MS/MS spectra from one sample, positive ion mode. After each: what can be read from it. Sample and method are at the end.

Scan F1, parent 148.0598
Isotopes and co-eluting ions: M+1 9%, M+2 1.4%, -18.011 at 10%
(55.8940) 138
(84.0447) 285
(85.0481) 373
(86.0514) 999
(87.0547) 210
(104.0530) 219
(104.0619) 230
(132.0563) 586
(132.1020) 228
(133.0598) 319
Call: Ion formula C5H10NO4+; adduct and structure open. Some main peaks are unassigned, so the spectrum may be mixed. Eluted at 590 s. CE 35.

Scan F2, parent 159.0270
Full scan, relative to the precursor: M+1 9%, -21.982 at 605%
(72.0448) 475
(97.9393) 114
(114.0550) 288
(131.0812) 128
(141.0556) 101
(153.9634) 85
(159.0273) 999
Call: Ion formula C5H4N4NaO+; adduct and structure open. This ion alone may not settle the call. Eluted at 277 s. CE 35.

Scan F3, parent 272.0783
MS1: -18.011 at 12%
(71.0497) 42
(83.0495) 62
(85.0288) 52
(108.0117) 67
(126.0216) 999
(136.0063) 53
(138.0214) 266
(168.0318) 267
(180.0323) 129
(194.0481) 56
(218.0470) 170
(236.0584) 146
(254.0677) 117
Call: Ion C8H18NO7S+, likely [M+H]+ of C8H17NO7S; structure open. Eluted at 363 s. CE 35.
Candidates for C8H17NO7S [M+H]+, with the chance of each: CC1OC(NCCS(=O)(=O)O)C(O)C(O)C1O (in silico): 15% | not listed: 85%
Annotated peaks: 254.0677 = C8H16NO6S+ | 236.0584 = C8H14NO5S+ | 218.0470 = C8H12NO4S+ | 194.0481 = C6H12NO4S+ | 180.0323 = C5H10NO4S+ | 168.0318 = C4H10NO4S+ | 138.0214 = C3H8NO3S+ | 136.0063 = C3H6NO3S+ | 126.0216 = C2H8NO3S+ | 108.0117 = C2H6NO2S+ | 85.0288 = C4H5O2+ | 83.0495 = C5H7O+ | 71.0497 = C4H7O+

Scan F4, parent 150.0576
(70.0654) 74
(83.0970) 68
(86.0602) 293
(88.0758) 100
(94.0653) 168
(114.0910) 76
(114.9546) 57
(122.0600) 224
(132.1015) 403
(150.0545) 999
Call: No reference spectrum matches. No confident formula. Fragments with one fitting formula: 88.0758 C4H10NO+, 86.0602 C4H8NO+, 70.0654 C4H8N+. The spectrum may be mixed. Eluted at 184 s. CE 35.

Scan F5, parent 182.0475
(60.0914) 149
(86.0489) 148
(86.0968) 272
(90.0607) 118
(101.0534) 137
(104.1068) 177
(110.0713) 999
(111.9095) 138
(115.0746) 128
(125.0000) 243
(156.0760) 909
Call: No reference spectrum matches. No confident formula. Fragments with one fitting formula: 86.0968 C5H12N+. Eluted at 318 s. CE 35.

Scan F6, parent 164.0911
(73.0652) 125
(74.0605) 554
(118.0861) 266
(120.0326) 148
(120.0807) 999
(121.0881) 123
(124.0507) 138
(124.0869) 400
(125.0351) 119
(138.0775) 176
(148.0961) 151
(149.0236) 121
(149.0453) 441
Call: Ion formula C6H14NO4+; adduct and structure open. Some main peaks are unassigned, so the spectrum may be mixed. The spectrum may be mixed. Eluted at 334 s. CE 35.

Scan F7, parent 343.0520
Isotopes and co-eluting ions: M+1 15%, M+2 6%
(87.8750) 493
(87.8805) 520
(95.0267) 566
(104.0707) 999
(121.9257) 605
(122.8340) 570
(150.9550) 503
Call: Reads as inorganic or metal-containing ion. Eluted at 603 s. CE 35.

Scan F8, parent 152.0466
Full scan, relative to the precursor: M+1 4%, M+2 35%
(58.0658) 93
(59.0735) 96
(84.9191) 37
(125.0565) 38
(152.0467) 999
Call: Best ion formula, uncertain: C6H11KNO+. This ion alone may not settle the call. Eluted at 59 s. CE 35.
Annotated peaks: 152.0467 = precursor | 58.0658 = C3H8N+

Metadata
Organism or sample type: Mus musculus
MS platform: Thermo Q Exactive Orbitrap
Genotype: wild type dam
Time: embryonic day 15
Material: fetal brain
Health: normal pregnancy (euglycemic)
Treatment: 13C-glucose infusion of dam for 3 hours
Sample: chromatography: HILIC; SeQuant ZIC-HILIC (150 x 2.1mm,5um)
Study: Atlas of fetal metabolism during mid-to-late gestation and diabetic pregnancy!
